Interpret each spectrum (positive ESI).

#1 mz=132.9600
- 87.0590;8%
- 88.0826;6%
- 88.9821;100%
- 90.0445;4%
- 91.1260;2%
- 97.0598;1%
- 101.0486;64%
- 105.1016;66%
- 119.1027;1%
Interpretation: Reads as inorganic or metal-containing ion. This scan alone may not settle the call. (p = 0.78). Observed at 10.4 min.

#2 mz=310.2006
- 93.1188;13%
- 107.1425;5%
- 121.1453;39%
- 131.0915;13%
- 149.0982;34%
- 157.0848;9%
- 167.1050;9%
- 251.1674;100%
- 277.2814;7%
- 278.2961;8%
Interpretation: Tentative composition C15H29NNaO4+. Another ion of the same compound would help confirm this. Some main peaks are unassigned, so the spectrum may be mixed. Observed at 10.4 min.

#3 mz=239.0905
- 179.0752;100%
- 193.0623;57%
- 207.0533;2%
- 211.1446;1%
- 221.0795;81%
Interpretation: Tentative composition C12H15O5+. This scan alone may not settle the call. Some main peaks are unassigned, so the spectrum may be mixed. Observed at 10.4 min.

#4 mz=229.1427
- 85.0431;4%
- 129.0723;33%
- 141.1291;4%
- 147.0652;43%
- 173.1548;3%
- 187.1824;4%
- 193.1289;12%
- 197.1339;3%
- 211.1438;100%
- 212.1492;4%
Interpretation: Tentative composition C12H21O4+. This scan alone may not settle the call. Some main peaks are unassigned, so the spectrum may be mixed. Observed at 10.4 min.

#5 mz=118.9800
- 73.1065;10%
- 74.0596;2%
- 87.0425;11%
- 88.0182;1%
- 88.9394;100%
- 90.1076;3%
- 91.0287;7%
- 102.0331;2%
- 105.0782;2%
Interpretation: Reads as inorganic or metal-containing ion. This scan alone may not settle the call. (p = 0.78). Observed at 10.4 min.

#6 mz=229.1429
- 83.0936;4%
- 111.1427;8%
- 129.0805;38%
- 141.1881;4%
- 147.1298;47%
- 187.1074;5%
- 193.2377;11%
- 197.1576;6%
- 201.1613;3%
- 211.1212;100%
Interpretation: The ion is C12H21O4+. This scan alone may not settle the call. Some main peaks are unassigned, so the spectrum may be mixed. Observed at 10.4 min.

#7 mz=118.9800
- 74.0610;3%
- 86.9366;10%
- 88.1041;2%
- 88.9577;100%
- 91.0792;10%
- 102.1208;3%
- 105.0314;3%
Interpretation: Reads as inorganic or metal-containing ion. This scan alone may not settle the call. (p = 0.78). Observed at 10.4 min.

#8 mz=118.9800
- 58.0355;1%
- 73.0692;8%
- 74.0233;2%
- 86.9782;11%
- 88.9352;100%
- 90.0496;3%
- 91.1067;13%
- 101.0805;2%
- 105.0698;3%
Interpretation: Reads as inorganic or metal-containing ion. This scan alone may not settle the call. (p = 0.78). Observed at 10.4 min.

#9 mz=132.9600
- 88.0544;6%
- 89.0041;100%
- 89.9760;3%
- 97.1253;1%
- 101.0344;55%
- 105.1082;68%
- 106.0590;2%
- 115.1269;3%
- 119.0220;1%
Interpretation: Reads as inorganic or metal-containing ion. This scan alone may not settle the call. (p = 0.78). Observed at 10.4 min.

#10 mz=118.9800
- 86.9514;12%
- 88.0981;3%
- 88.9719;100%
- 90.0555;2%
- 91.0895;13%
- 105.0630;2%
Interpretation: Reads as inorganic or metal-containing ion. (p = 0.80). Observed at 10.5 min.

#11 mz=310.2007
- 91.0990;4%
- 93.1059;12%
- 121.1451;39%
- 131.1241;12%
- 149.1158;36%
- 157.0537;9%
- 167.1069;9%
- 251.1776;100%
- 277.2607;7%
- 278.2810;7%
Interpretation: Tentative composition C15H29NNaO4+. Another ion of the same compound would help confirm this. Some main peaks are unassigned, so the spectrum may be mixed. Observed at 10.4 min.

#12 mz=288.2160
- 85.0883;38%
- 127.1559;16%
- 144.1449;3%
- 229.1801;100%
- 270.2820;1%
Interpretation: Tentative composition C15H30NO4+. This scan alone may not settle the call. (p = 0.79). Observed at 10.4 min.
Annotated peaks: 229.1801: C13H25O3+

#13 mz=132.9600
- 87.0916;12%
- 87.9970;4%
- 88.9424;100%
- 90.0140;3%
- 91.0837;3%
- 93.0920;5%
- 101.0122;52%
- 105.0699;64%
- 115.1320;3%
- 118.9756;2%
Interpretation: Reads as inorganic or metal-containing ion. This scan alone may not settle the call. (p = 0.78). Observed at 10.5 min.

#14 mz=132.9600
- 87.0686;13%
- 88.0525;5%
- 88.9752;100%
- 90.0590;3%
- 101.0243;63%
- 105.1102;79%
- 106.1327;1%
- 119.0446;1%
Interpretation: Reads as inorganic or metal-containing ion. This scan alone may not settle the call. (p = 0.78). Observed at 10.4 min.

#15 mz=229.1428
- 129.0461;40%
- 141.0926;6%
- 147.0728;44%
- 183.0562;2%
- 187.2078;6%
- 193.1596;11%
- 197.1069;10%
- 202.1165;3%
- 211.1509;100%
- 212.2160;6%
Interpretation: Tentative composition C12H21O4+. This scan alone may not settle the call. Some main peaks are unassigned, so the spectrum may be mixed. Observed at 10.4 min.

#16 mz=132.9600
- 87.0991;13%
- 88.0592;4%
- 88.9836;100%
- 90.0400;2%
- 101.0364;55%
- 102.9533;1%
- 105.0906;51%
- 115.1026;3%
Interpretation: Reads as inorganic or metal-containing ion. This scan alone may not settle the call. (p = 0.78). Observed at 10.4 min.

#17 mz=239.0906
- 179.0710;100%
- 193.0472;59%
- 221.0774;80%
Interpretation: Tentative composition C12H15O5+. This scan alone may not settle the call. Observed at 10.4 min.

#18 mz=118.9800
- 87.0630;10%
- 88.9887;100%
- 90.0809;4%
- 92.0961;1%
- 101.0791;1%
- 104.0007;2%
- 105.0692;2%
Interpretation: Reads as inorganic or metal-containing ion. This scan alone may not settle the call. (p = 0.78). Observed at 10.4 min.

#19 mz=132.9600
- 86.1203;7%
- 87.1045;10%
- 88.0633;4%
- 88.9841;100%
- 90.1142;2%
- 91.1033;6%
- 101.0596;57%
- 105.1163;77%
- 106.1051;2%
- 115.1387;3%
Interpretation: Reads as inorganic or metal-containing ion. This scan alone may not settle the call. (p = 0.78). Observed at 10.4 min.

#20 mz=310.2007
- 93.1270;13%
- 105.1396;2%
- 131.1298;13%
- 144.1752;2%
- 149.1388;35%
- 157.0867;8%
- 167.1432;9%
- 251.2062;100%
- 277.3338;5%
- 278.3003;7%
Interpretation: Tentative composition C15H29NNaO4+. Another ion of the same compound would help confirm this. Some main peaks are unassigned, so the spectrum may be mixed. Observed at 10.4 min.

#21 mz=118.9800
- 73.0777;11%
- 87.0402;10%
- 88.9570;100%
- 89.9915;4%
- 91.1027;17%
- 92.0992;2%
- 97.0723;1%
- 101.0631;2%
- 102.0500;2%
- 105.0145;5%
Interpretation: Reads as inorganic or metal-containing ion. This scan alone may not settle the call. (p = 0.78). Observed at 10.4 min.

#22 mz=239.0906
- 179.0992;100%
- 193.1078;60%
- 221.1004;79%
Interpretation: Tentative composition C12H15O5+. This scan alone may not settle the call. Some main peaks are unassigned, so the spectrum may be mixed. Observed at 10.4 min.

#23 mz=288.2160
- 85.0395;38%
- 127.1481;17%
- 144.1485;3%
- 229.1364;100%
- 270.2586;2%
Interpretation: The ion is C15H30NO4+. This scan alone may not settle the call. Some main peaks are unassigned, so the spectrum may be mixed. Observed at 10.4 min.

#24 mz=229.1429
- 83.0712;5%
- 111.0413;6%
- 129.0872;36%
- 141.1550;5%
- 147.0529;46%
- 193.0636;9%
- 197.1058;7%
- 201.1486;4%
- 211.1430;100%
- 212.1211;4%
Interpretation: Tentative composition C12H21O4+. This scan alone may not settle the call. Some main peaks are unassigned, so the spectrum may be mixed. Observed at 10.4 min.

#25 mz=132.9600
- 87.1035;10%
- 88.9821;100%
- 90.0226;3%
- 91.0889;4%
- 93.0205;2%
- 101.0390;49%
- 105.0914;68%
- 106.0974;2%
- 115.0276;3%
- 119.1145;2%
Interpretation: Reads as inorganic or metal-containing ion. This scan alone may not settle the call. (p = 0.78). Observed at 10.4 min.

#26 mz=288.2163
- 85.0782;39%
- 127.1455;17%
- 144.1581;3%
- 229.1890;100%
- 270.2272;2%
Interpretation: Tentative composition C15H30NO4+. This scan alone may not settle the call. Some main peaks are unassigned, so the spectrum may be mixed. Observed at 10.4 min.

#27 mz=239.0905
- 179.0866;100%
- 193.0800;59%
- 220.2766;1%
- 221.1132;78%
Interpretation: Tentative composition C12H15O5+. This scan alone may not settle the call. Some main peaks are unassigned, so the spectrum may be mixed. Observed at 10.4 min.

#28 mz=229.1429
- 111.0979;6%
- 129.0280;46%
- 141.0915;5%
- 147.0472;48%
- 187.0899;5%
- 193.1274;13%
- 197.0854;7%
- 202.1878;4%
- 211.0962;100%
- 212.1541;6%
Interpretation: Tentative composition C12H21O4+. This scan alone may not settle the call. Some main peaks are unassigned, so the spectrum may be mixed. Observed at 10.4 min.

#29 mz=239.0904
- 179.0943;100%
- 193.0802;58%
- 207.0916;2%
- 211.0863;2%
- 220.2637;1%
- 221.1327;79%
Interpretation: Tentative composition C12H15O5+. This scan alone may not settle the call. Some main peaks are unassigned, so the spectrum may be mixed. Observed at 10.5 min.

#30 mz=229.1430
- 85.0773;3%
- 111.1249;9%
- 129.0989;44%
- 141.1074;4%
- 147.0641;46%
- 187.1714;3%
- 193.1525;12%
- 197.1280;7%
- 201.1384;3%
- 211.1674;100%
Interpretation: The ion is C12H21O4+. This scan alone may not settle the call. Some main peaks are unassigned, so the spectrum may be mixed. Observed at 10.4 min.

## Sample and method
Source: Homo sapiens
Mass spectrometer: LTQ Orbitrap Velos (Thermo Scientific)
Sample metadata: material: maternal plasma
Data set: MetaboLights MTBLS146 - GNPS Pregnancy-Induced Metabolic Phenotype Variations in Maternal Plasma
Tags: Homo sapiens
